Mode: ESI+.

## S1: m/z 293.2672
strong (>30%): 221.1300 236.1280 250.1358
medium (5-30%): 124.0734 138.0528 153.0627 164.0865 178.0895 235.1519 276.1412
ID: Composition C17H33N4+; not identified further. A better scan would help confirm this. Some main peaks are unassigned, so the spectrum may be mixed. Elutes at 5223 s.

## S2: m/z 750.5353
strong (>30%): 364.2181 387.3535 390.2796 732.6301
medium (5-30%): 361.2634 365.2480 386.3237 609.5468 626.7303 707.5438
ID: Ion formula probably C43H77NO7P+. Elutes at 5227 s.

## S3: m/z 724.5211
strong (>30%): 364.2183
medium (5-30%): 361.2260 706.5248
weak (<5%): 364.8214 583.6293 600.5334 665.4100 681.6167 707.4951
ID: Composition C41H75NO7P+; not identified further. A better scan would help confirm this. Elutes at 5233 s.

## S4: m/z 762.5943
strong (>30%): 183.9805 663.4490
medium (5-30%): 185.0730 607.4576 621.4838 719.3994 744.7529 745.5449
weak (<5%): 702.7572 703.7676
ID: Ion formula probably C42H85NO8P+. Elutes at 5237 s.

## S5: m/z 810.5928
strong (>30%): 184.0193 751.5598 [C44H80O7P+]
medium (5-30%): 537.5078 627.6331 725.6311 750.5570 752.5798 792.4340
weak (<5%): 551.5955 628.6677
ID: Likely the lipid PC 38:4 (C46H84NO8P, [M+H]+). (p = 0.71). Elutes at 5207 s.

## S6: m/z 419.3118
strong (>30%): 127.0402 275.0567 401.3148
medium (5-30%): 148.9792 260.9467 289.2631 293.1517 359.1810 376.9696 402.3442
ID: Ion formula probably C26H43O4+. Some main peaks are unassigned, so the spectrum may be mixed. Elutes at 5231 s.

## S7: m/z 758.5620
strong (>30%): 183.9916 [C7H5O4P+•]
medium (5-30%): 280.9929 503.2270 698.5304 699.4629 740.7244
weak (<5%): 282.0842 429.1533 575.4258 576.1134
ID: Ion formula probably C42H81NO8P+. A better scan would help confirm this. (p = 0.78). Elutes at 5212 s.

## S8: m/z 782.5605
strong (>30%): 183.9812 723.4899 [C39H73NaO8P+]
medium (5-30%): 599.5482 [C37H76O3P+] 641.5848 724.5707
weak (<5%): 509.5148 523.4941 722.4681 764.6614 765.6107
ID: Likely the lipid PC 34:1 (C42H82NO8P, [M+Na]+). (p = 0.71). Elutes at 5210 s.

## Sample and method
Organism or sample type: Mus musculus
Strain: C57BL/6J
Method: LC-MS/MS lipidomics, HSS T3 column, Velos Orbitrap, positive mode
Material: lung
Project: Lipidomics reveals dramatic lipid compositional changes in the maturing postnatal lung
